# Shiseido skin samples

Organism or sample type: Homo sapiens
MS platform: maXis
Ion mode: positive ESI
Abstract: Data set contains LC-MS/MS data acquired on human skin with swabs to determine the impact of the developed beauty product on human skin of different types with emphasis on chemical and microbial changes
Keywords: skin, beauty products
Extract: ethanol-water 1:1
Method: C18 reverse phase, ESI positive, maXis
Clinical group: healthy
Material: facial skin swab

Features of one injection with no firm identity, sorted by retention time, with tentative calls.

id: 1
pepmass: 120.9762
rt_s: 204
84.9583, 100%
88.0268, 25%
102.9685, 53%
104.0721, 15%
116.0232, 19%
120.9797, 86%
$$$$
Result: Likely inorganic or metal-containing ion. A better scan would help confirm this.

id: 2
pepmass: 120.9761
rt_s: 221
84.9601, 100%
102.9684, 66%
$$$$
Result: Likely inorganic or metal-containing ion. A better scan would help confirm this.

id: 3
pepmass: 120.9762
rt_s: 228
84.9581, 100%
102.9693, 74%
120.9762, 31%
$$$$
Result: Likely inorganic or metal-containing ion. A better scan would help confirm this.

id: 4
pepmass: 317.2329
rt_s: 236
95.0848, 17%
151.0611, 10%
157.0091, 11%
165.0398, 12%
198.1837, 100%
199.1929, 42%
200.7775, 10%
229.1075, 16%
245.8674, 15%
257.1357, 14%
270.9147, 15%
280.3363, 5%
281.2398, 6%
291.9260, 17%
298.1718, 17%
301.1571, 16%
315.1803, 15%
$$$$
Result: Formula: undetermined. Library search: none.

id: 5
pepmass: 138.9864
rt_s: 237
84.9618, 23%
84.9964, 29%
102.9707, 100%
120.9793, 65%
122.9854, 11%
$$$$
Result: Likely inorganic or metal-containing ion. A better scan would help confirm this.

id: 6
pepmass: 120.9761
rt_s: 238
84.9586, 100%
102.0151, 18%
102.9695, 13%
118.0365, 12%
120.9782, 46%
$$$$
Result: Likely inorganic or metal-containing ion. A better scan would help confirm this.

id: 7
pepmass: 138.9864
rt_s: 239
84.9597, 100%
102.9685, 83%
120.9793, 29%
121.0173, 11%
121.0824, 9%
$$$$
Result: Likely inorganic or metal-containing ion. A better scan would help confirm this.

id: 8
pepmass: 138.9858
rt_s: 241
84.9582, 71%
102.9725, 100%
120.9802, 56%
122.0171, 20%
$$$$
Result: Likely inorganic or metal-containing ion. A better scan would help confirm this.

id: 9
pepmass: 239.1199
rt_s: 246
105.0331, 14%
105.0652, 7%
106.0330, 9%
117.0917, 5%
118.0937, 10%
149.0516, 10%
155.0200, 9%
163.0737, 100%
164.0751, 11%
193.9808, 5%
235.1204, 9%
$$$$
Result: Ranked ion formulas (unconfirmed): C13H20O2P+, score 0.13. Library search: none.

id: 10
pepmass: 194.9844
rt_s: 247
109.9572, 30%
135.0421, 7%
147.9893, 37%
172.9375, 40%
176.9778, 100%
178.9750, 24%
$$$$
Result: Likely inorganic or metal-containing ion. A better scan would help confirm this.

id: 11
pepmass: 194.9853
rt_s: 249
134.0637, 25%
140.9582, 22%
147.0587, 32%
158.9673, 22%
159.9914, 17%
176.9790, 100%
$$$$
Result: Likely inorganic or metal-containing ion.

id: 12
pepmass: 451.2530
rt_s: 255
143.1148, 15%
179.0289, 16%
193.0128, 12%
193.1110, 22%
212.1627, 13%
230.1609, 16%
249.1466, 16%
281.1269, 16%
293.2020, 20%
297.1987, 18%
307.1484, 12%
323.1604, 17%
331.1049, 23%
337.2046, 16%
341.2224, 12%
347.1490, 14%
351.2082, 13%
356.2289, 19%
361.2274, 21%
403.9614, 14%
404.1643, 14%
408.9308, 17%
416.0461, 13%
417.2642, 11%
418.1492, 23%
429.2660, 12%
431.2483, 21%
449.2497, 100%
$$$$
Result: Losses from the precursor: HF to 431.2483, H2S to 417.2642. Formula: undetermined. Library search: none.

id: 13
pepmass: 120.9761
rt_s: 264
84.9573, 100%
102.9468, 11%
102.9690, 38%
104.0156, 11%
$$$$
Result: Likely inorganic or metal-containing ion. A better scan would help confirm this.

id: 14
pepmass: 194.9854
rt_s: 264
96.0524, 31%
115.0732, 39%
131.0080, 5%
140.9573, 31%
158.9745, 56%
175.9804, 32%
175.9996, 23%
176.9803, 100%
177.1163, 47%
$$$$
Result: Likely inorganic or metal-containing ion. A better scan would help confirm this.

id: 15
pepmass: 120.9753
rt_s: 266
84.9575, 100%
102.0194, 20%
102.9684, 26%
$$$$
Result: Likely inorganic or metal-containing ion. A better scan would help confirm this.
